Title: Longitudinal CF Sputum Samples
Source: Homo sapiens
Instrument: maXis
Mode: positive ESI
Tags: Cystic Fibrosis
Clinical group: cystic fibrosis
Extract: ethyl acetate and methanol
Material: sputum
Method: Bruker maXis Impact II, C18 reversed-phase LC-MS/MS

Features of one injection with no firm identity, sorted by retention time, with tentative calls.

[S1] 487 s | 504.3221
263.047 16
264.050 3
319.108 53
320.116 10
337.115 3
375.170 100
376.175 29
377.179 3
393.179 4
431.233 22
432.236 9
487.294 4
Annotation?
Tentatively CC(C)(C)c1cc2c(c(C(C)(C)C)c1)OP(=O)(O)Oc1c(cc(C(C)(C)C)cc1C(C)(C)C)C2 (C29H43O4P, [M+NH4]+).
Possible structures for C29H43O4P [M+NH4]+ (probability): CC(C)(C)c1cc2c(c(C(C)(C)C)c1)OP(=O)(O)Oc1c(cc(C(C)(C)C)cc1C(C)(C)C)C2: 0.60 | not listed: 0.40
Fragment ions: 263.047 = C13H12O4P+ | 319.108 = C17H20O4P+ | 320.116 = C17H21O4P+• | 375.170 = C21H28O4P+ | 431.233 = C25H36O4P+ loss of C4H11N

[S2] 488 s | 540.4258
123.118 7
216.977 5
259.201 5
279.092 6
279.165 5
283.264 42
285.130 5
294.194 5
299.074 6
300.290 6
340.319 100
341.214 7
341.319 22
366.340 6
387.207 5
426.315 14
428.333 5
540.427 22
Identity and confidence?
Best ion formula, uncertain: C31H58NO6+. This scan alone may not settle the call.
Fragment ions: 283.264 = C18H35O2+ | 300.290 = C18H38NO2+ | 340.319 = C21H42NO2+ | 540.427 = C31H58NO6+ precursor

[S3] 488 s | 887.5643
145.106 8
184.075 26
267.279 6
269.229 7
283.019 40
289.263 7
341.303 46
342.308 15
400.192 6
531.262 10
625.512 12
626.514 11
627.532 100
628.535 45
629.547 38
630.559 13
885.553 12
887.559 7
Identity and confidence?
C47H84O13P+; most likely C47H83O13P as [M+H]+. No structure assigned. Class: Glycerophospholipids. This scan alone may not settle the call.
Fragment ions: 627.532 = C41H71O4+ | 629.547 = C41H73O4+ | 630.559 = C41H74O4+•

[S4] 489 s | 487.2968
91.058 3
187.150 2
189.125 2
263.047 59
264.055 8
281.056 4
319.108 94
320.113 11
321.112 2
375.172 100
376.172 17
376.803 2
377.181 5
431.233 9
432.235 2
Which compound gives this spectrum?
Tentatively CC(C)(C)c1cc2c(c(C(C)(C)C)c1)OP(=O)(O)Oc1c(cc(C(C)(C)C)cc1C(C)(C)C)C2 (C29H43O4P, [M+H]+).
Possible structures for C29H43O4P [M+H]+ (probability): CC(C)(C)c1cc2c(c(C(C)(C)C)c1)OP(=O)(O)Oc1c(cc(C(C)(C)C)cc1C(C)(C)C)C2: 0.57 | not listed: 0.43
Fragment ions: 263.047 = C13H12O4P+ | 319.108 = C17H20O4P+ | 375.172 = C21H28O4P+ | 431.233 = C25H36O4P+ loss of C4H8

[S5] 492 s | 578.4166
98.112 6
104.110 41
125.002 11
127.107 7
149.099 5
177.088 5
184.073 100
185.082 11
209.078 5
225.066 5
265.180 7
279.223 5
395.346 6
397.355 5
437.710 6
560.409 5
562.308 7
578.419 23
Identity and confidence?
C30H61NO7P+; most likely C30H60NO7P as [M+H]+. No structure assigned. Class: Glycerophospholipids.
Fragment ions: 184.073 = C5H15NO4P+ | 185.082 = C9H13O4+ | 225.066 = C11H14O3P+ | 265.180 = C16H25O3+ | 560.409 = C30H59NO6P+ loss of H2O | 578.419 = C30H61NO7P+ precursor

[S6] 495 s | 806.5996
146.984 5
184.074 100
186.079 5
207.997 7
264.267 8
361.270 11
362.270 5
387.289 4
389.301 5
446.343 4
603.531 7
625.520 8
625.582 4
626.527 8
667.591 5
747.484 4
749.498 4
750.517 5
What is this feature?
Best ion formula, uncertain: C47H85NO7P+. This scan alone may not settle the call.

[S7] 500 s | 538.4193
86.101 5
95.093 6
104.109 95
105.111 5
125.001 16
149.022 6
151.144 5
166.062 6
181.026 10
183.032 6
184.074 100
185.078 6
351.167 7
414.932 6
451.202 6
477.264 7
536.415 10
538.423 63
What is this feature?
A weak lead: LPC O-20:0, C28H60NO6P, [M+H]+. This scan alone may not settle the call.
Fragment ions: 166.062 = C5H13NO3P+ | 181.026 = C5H10O5P+ | 184.074 = C5H15NO4P+ | 538.423 = C28H61NO6P+ precursor

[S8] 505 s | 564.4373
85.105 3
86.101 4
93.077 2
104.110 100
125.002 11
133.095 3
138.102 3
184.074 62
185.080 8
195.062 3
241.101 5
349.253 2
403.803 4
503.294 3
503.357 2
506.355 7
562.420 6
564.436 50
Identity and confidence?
Best ion formula, uncertain: C30H63NO6P+. This scan alone may not settle the call.

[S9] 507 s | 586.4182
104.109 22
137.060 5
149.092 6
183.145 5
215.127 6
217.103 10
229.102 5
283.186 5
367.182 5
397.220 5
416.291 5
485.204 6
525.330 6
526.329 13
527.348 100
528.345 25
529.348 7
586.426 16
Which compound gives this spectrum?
Probably LPC O-22:1, C30H62NO6P, as [M+Na]+.
Fragment ions: 137.060 = C8H9O2+ | 527.348 = C27H53NaO6P+ loss of C3H9N | 586.426 = C30H62NNaO6P+ precursor

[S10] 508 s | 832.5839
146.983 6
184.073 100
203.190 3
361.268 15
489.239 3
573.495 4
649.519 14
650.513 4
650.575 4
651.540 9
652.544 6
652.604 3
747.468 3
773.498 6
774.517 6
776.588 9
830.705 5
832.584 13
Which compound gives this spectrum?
C48H83NO8P+; most likely C48H82NO8P as [M+H]+. No structure assigned. Class: Glycerophospholipids.
Fragment ions: 184.073 = C5H15NO4P+ | 832.584 = C48H83NO8P+ precursor

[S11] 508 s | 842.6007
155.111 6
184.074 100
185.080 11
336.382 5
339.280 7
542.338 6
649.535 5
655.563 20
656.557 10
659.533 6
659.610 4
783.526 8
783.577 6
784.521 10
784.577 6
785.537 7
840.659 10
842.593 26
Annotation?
Best ion formula, uncertain: C48H86NNaO7P+. Another ion of the same compound would help confirm this.
Fragment ions: 542.338 = C30H50NNaO4P+ | 783.526 = C45H77NaO7P+ loss of C3H9N | 784.521 = C44H76NNaO7P+ loss of C4H10 | 842.593 = C48H86NNaO7P+ precursor

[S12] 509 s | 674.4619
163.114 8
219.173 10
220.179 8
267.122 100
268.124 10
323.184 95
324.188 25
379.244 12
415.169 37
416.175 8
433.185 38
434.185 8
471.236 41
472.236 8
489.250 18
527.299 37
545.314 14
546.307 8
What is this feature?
Likely CC(C)(C)c1cc(CCC(=O)OCC(CO)(CO)COC(=O)CCc2cc(C(C)(C)C)c(O)c(C(C)(C)C)c2)cc(C(C)(C)C)c1O (C39H60O8, [M+NH4]+). This scan alone may not settle the call.
Possible structures for C39H60O8 [M+NH4]+ (probability): CC(C)(C)c1cc(CCC(=O)OCC(CO)(CO)COC(=O)CCc2cc(C(C)(C)C)c(O)c(C(C)(C)C)c2)cc(C(C)(C)C)c1O: 0.71 | not listed: 0.29
Fragment ions: 219.173 = C15H23O+ from *Cc1cc(C(C)(C)C)c(O)c(C(C)(C)C)c1 | 267.122 = C14H19O5+ | 323.184 = C18H27O5+ | 433.185 = C23H29O8+ | 489.250 = C27H37O8+ | 546.307 = C30H44NO8+

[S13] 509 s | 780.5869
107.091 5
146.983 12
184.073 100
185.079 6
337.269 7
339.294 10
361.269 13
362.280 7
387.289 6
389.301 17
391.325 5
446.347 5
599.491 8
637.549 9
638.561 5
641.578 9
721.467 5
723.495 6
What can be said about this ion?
Best ion formula, uncertain: C45H83NO7P+.
Fragment ions: 146.983 = C4H4O4P+ | 184.073 = C5H15NO4P+ | 362.280 = C19H41NO3P+ | 387.289 = C25H39O3+ | 638.561 = C39H77NO3P+

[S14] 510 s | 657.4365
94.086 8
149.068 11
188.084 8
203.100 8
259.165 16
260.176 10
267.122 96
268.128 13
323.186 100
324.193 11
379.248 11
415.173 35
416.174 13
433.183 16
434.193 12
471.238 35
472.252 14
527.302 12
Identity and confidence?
Tentatively CC(C)(C)c1cc(CCC(=O)OCC(CO)(CO)COC(=O)CCc2cc(C(C)(C)C)c(O)c(C(C)(C)C)c2)cc(C(C)(C)C)c1O (C39H60O8, [M+H]+). Class: Benzene and substituted derivatives. This scan alone may not settle the call.
Possible structures for C39H60O8 [M+H]+ (probability): CC(C)(C)c1cc(CCC(=O)OCC(CO)(CO)COC(=O)CCc2cc(C(C)(C)C)c(O)c(C(C)(C)C)c2)cc(C(C)(C)C)c1O: 0.59 | CC(C)(C)c1cc(CCC(=O)OCC(C)(COC(=O)CCc2cc(C(C)(C)C)c(O)c(C(C)(C)C)c2)C(O)O)cc(C(C)(C)C)c1O: 0.05 | not listed: 0.36
Fragment ions: 260.176 = C17H24O2+• | 267.122 = C14H19O5+ | 323.186 = C18H27O5+ | 324.193 = C18H28O5+• | 379.248 = C22H35O5+ | 415.173 = C23H27O7+ | 433.183 = C23H29O8+ | 434.193 = C23H30O8+• | 471.238 = C27H35O7+ | 527.302 = C31H43O7+

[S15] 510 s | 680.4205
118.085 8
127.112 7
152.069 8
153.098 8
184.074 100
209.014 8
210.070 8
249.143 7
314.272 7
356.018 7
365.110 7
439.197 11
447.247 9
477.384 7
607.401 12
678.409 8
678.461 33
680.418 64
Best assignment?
By mass alone: 127.112 C8H15O+, 118.085 C5H12NO2+. Formula: undetermined. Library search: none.

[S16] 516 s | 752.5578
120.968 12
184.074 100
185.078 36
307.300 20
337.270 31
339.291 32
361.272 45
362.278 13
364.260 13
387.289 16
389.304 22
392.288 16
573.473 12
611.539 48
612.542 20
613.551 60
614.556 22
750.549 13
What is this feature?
Best ion formula, uncertain: C43H79NO7P+. Class: Glycerophospholipids.
Fragment ions: 120.968 = C2H2O4P+ | 184.074 = C5H15NO4P+ | 307.300 = C21H39O+ | 339.291 = C24H37N+• | 361.272 = C23H37O3+ | 364.260 = C18H39NO4P+ | 387.289 = C25H39O3+ | 389.304 = C25H41O3+ | 611.539 = C41H71O3+ | 613.551 = C41H73O3+

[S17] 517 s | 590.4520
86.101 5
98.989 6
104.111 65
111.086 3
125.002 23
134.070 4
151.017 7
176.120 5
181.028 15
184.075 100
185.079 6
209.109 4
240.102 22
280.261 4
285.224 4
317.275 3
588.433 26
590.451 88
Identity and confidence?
Best ion formula, uncertain: C32H65NO6P+. This scan alone may not settle the call.

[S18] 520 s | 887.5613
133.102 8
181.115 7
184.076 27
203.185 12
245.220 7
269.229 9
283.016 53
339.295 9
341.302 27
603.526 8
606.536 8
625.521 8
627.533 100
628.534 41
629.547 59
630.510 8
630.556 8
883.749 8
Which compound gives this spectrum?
A weak lead: PI 38:4, C47H83O13P, [M+H]+. This scan alone may not settle the call.
Fragment ions: 283.016 = C15H8O4P+ | 625.521 = C41H69O4+ | 627.533 = C41H71O4+ | 629.547 = C41H73O4+

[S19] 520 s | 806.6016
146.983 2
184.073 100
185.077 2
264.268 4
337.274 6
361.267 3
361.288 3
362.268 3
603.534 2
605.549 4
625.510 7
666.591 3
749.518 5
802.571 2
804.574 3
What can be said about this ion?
Best ion formula, uncertain: C47H85NO7P+. This scan alone may not settle the call.
Fragment ions: 184.073 = C5H15NO4P+ | 337.274 = C21H37O3+ | 605.549 = C39H73O4+

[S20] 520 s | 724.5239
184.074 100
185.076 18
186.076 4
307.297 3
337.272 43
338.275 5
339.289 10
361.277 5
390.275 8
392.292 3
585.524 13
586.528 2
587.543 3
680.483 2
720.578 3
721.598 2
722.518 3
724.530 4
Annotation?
Best ion formula, uncertain: C41H75NO7P+. This scan alone may not settle the call.

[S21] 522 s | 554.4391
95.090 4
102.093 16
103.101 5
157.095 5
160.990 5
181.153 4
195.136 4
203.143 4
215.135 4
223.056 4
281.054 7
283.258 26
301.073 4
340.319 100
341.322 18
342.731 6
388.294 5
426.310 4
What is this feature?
Composition C32H60NO6+; not identified further. Class: Fatty Acyls. This scan alone may not settle the call.
Fragment ions: 203.143 = C14H19O+ | 340.319 = C21H42NO2+

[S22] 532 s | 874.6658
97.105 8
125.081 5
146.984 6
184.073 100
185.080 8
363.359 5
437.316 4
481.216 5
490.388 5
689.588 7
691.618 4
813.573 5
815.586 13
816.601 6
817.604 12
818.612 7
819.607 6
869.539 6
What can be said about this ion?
A weak lead: PC O-44:7, C52H92NO7P, [M+H]+. This scan alone may not settle the call.
Fragment ions: 146.984 = C4H4O4P+ | 184.073 = C5H15NO4P+ | 185.080 = C9H13O4+ | 437.316 = C26H46O3P+ | 490.388 = C30H52NO4+ | 689.588 = C47H77O3+

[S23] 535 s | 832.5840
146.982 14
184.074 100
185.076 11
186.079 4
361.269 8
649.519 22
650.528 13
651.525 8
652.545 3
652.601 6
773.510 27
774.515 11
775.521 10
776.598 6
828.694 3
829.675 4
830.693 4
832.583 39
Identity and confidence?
Best ion formula, uncertain: C46H84NNaO8P+. Class: Glycerophospholipids.
Fragment ions: 146.982 = C2H5NaO4P+ | 361.269 = C21H38NaO3+ | 773.510 = C43H75NaO8P+ loss of C3H9N | 775.521 = C43H77NaO8P+ loss of C3H7N | 832.583 = C46H84NNaO8P+ precursor

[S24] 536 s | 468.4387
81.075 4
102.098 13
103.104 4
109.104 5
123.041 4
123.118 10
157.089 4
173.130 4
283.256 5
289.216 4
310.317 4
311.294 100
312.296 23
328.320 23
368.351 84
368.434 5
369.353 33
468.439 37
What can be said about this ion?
[M+H]+ of C29H57NO3; a weak lead is CCCCCCCCCCCCCCCCCC(=O)OCCN1C(C)(C)CC(O)CC1(C)C or something close to it. Class: Fatty Acyls. This scan alone may not settle the call.
Possible structures for C29H57NO3 [M+H]+ (probability): CCCCCCCCCCCCCCCCCC(=O)OCCN1C(C)(C)CC(O)CC1(C)C: 0.70 | not listed: 0.30
Fragment ions: 311.294 = C20H39O2+ | 328.320 = C20H42NO2+ | 368.351 = C23H46NO2+ | 468.439 = C29H58NO3+ precursor

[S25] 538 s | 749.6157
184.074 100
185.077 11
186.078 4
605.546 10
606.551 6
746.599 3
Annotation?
Formula candidates: C41H86N2O7P+ (88% of fragment height). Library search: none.
